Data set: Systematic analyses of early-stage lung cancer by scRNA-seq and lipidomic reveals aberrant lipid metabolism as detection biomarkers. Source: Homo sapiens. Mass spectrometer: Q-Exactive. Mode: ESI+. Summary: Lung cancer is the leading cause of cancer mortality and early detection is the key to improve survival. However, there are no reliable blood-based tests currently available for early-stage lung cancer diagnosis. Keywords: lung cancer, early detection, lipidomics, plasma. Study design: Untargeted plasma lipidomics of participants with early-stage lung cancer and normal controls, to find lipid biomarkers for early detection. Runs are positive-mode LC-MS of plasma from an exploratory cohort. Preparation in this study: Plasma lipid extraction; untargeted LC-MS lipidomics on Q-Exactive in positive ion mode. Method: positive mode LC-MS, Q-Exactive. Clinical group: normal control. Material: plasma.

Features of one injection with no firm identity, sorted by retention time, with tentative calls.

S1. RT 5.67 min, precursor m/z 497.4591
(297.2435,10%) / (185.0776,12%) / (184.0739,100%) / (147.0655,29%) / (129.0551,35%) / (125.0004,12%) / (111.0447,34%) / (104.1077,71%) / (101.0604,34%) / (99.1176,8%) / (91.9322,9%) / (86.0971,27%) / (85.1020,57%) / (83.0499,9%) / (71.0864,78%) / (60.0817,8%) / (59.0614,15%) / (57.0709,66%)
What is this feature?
Fragments with one fitting formula: 104.1077 C5H14NO+, 99.1176 C7H15+, 86.0971 C5H12N+, 85.1020 C6H13+, 71.0864 C5H11+, 60.0817 C3H10N+, 59.0614 C2H7N2+, 57.0709 C4H9+.

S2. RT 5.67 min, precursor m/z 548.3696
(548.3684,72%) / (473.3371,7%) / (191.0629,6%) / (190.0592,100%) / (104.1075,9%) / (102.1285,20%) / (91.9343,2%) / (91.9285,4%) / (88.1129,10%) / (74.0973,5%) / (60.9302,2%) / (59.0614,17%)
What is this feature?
Tentative formulas, best first: C30H50N3O6+ (score 0.18, explains 82%). Fragments with one fitting formula: 104.1075 C5H14NO+, 102.1285 C6H16N+, 88.1129 C5H14N+, 74.0973 C4H12N+, 59.0614 C2H7N2+.

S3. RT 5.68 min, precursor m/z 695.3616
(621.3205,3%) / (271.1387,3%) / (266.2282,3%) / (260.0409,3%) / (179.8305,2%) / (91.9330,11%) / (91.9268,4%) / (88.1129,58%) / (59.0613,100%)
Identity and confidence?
Fragments with one fitting formula: 88.1129 C5H14N+, 59.0613 C2H7N2+.

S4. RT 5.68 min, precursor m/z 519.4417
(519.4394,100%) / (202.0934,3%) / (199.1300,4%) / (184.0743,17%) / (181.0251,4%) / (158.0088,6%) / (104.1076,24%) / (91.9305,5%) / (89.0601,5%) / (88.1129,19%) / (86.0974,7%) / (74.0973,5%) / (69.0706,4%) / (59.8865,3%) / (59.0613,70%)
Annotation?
Ion formula C31H60NaO4+; adduct and structure open. This ion alone may not settle the call.

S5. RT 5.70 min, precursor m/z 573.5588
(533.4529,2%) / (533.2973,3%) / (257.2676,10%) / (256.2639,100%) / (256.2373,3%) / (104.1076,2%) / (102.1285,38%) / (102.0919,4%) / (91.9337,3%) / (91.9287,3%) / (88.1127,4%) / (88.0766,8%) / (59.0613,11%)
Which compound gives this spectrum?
Tentative formulas, best first: C34H73N2O4+ (score 0.49, explains 67%). Fragments with one fitting formula: 102.1285 C6H16N+, 88.0766 C4H10NO+, 59.0613 C2H7N2+.

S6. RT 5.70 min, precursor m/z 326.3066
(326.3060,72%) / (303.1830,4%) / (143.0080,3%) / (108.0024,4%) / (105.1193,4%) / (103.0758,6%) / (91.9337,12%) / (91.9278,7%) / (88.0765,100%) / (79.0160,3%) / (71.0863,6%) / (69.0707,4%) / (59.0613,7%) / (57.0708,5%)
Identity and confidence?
C20H40NO2+; most likely C20H39NO2 as [M+H]+. No structure assigned. Estimated probability 0.70.
Annotated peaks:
- 326.3060: C20H40NO2+ precursor
- 103.0758: C5H11O2+
- 88.0765: C4H10NO+
- 71.0863: C5H11+
- 69.0707: C5H9+
- 57.0708: C4H9+
Possible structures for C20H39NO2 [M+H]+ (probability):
- 1-morpholin-4-ylhexadecan-1-one, CCCCCCCCCCCCCCCC(=O)N1CCOCC1, p=0.44
- something else, p=0.56

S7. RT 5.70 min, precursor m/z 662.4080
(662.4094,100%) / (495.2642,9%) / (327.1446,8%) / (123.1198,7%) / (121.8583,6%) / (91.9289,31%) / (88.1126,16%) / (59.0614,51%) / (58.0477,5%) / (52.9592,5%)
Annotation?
Fragments with one fitting formula: 88.1126 C5H14N+, 59.0614 C2H7N2+.

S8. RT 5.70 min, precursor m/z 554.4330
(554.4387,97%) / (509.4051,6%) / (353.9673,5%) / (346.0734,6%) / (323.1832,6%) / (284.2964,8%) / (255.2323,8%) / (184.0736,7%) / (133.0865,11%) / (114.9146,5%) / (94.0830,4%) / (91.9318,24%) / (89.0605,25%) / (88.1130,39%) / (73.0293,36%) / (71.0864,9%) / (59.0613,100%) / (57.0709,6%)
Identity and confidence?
Fragments with one fitting formula: 89.0605 C4H9O2+, 88.1130 C5H14N+, 73.0293 C3H5O2+, 71.0864 C5H11+, 59.0613 C2H7N2+, 57.0709 C4H9+.
